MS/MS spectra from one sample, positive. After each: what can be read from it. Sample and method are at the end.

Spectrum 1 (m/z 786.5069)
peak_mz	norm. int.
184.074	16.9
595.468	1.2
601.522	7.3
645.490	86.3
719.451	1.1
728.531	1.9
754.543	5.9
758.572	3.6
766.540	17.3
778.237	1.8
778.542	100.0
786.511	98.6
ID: Best ion formula, uncertain: C45H73NO8P+. A better scan would help confirm this. Eluted at 332 s.

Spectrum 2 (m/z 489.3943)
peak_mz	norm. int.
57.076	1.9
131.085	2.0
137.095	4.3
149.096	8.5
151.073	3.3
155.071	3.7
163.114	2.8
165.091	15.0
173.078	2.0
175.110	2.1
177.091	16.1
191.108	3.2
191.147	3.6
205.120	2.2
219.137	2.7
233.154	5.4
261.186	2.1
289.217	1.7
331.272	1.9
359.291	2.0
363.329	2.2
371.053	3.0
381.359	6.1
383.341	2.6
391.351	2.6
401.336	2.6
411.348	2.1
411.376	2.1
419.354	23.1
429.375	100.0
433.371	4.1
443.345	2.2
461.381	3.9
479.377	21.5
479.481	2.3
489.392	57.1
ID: Best ion formula, uncertain: C31H53O4+. A better scan would help confirm this. Eluted at 344 s.

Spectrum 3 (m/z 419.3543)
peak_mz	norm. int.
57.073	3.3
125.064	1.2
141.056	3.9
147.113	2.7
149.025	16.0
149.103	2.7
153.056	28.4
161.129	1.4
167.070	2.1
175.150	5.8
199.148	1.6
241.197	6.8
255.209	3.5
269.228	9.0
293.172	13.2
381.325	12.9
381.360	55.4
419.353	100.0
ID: Best ion formula, uncertain: C27H47O3+. A better scan would help confirm this. Eluted at 343 s.

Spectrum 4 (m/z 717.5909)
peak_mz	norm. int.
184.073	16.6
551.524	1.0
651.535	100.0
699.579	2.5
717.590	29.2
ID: Tentatively the lipid SM 35:1;O2 (C40H81N2O6P, [M+H]+). Estimated probability 0.68. Eluted at 346 s.
Peak formulas, by exact mass: m/z 184.073 C5H15NO4P+; m/z 651.535 C39H74NO4P+•; m/z 717.590 C40H82N2O6P+ (precursor)

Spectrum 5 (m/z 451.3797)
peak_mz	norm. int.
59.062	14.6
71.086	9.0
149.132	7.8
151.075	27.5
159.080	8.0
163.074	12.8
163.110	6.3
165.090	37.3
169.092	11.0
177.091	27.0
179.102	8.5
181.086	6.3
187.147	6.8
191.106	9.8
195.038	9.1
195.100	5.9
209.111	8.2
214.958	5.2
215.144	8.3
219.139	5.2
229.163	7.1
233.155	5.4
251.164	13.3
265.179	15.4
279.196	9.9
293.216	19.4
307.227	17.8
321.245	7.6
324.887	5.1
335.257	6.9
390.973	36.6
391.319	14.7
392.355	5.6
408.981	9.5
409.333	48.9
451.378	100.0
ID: Precursor loses C3H6 to 409.333. Fragments with one fitting formula: 149.132 C11H17+, 71.086 C5H11+. Eluted at 333 s.

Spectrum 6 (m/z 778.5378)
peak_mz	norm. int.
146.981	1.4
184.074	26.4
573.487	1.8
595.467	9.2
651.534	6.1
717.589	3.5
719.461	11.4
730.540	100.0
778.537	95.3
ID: Probably PC 34:3, C42H78NO8P, as [M+Na]+. This ion alone may not settle the call. Estimated probability 0.84. Eluted at 346 s.
Peak formulas, by exact mass: m/z 719.461 C39H69NaO8P+ loss of C3H9N; m/z 730.540 C40H77NO8P+ loss of C2HNa; m/z 778.537 C42H78NNaO8P+ (precursor)

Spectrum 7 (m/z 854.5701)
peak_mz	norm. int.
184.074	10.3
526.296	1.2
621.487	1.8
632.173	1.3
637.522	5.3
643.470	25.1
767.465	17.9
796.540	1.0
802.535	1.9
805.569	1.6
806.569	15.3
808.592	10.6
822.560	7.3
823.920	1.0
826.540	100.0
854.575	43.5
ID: Likely formula C50H82NO9P ([M+H-H2O]+, ion C50H81NO8P+). Estimated probability 0.73. Eluted at 333 s.
Peak formulas, by exact mass: m/z 184.074 C5H15NO4P+; m/z 767.465 C45H68O8P+ loss of C5H13N; m/z 826.540 C48H77NO8P+ loss of C2H4; m/z 854.575 C50H81NO8P+ (precursor)

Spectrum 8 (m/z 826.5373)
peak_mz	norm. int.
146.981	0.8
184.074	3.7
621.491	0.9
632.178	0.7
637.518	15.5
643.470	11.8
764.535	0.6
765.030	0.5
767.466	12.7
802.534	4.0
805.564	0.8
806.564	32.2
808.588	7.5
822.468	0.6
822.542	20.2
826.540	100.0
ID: The ion is C46H78NNaO8P+. Eluted at 332 s.

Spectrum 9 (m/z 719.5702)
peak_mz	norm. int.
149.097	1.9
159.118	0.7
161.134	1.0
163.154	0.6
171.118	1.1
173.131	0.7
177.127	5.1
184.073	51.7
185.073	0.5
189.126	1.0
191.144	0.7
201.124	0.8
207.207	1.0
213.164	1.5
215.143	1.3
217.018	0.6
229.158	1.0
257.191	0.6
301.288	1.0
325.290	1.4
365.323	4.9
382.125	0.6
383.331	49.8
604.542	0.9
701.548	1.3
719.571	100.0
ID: Tentatively the lipid SM 34:1;O3 (C39H79N2O7P, [M+H]+). Estimated probability 0.61. Eluted at 338 s.
Peak formulas, by exact mass: m/z 177.127 C12H17O+; m/z 184.073 C5H15NO4P+; m/z 383.331 C27H43O+; m/z 719.571 C39H80N2O7P+ (precursor)

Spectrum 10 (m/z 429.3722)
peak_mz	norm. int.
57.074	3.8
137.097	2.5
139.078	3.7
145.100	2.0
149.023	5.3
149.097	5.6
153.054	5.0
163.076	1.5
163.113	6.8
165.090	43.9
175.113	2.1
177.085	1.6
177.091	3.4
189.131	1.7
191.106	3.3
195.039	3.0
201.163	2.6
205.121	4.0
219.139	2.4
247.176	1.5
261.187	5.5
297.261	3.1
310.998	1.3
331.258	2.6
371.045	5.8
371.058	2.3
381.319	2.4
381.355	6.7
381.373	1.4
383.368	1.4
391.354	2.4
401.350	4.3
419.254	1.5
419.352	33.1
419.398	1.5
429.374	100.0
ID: The ion is C29H49O2+. Eluted at 343 s.

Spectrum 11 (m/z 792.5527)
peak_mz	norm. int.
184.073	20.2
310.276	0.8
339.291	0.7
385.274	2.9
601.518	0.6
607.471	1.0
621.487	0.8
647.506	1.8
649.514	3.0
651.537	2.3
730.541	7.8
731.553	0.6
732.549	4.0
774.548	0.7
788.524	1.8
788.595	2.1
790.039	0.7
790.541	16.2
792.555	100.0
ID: Best ion formula, uncertain: C45H79NO8P+. Likely class: Glycerophospholipids. Estimated probability 0.77. Eluted at 340 s.
Peak formulas, by exact mass: m/z 184.073 C5H15NO4P+; m/z 385.274 C25H37O3+; m/z 647.506 C43H67O4+; m/z 651.537 C43H71O4+; m/z 732.549 C44H77O6P+•; m/z 792.555 C45H79NO8P+ (precursor)

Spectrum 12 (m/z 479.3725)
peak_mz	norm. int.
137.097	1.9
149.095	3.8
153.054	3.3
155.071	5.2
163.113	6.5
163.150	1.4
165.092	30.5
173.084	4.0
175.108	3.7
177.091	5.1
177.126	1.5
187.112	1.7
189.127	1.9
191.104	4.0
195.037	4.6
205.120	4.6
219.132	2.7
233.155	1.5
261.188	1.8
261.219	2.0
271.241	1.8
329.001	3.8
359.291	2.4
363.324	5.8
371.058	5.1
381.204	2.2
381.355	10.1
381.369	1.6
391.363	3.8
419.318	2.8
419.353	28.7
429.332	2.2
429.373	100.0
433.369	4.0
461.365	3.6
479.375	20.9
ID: Best ion formula, uncertain: C29H51O5+. Eluted at 344 s.

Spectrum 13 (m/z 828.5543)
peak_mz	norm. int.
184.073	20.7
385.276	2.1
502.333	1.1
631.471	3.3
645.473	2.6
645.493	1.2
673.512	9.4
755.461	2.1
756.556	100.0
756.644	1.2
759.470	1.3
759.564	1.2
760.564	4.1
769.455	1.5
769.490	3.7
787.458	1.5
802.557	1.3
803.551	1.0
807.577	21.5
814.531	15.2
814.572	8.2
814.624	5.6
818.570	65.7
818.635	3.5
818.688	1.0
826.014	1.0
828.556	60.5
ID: Best ion formula, uncertain: C48H79NO8P+. Eluted at 347 s.

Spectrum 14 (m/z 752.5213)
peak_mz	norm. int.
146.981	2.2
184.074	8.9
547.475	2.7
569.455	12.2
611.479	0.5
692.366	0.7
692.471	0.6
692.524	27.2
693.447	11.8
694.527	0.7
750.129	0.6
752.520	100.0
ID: Tentatively the lipid PC 32:2 (C40H76NO8P, [M+Na]+). Estimated probability 0.61. Eluted at 341 s.
Peak formulas, by exact mass: m/z 146.981 C2H5NaO4P+; m/z 693.447 C37H67NaO8P+ loss of C3H9N; m/z 752.520 C40H76NNaO8P+ (precursor)

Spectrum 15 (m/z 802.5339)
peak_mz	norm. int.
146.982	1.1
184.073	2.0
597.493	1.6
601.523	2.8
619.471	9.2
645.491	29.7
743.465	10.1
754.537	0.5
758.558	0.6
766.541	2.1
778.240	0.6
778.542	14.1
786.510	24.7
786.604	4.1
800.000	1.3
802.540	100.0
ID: Probably PC 38:8, C46H76NO8P, as [M+H]+. Estimated probability 0.75. Eluted at 332 s.
Peak formulas, by exact mass: m/z 184.073 C5H15NO4P+; m/z 645.491 C43H65O4+; m/z 743.465 C43H68O8P+ loss of C3H9N; m/z 786.510 C45H73NO8P+ loss of CH4; m/z 802.540 C46H77NO8P+ (precursor)

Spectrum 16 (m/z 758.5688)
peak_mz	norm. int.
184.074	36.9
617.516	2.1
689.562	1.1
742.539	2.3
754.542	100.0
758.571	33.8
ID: Best ion formula, uncertain: C42H81NO8P+. Much of the strong signal is not assigned to this ion. Eluted at 331 s.

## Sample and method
Sample origin: Rattus norvegicus
Preparation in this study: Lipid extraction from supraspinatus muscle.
Material: supraspinatus muscle
Time: 0 days after surgery
Setting: right shoulder
Health: rotator cuff tear
Data set: Metabolomics Workbench ST000666 - GNPS - Rat Rotator Cuff Lipidomics
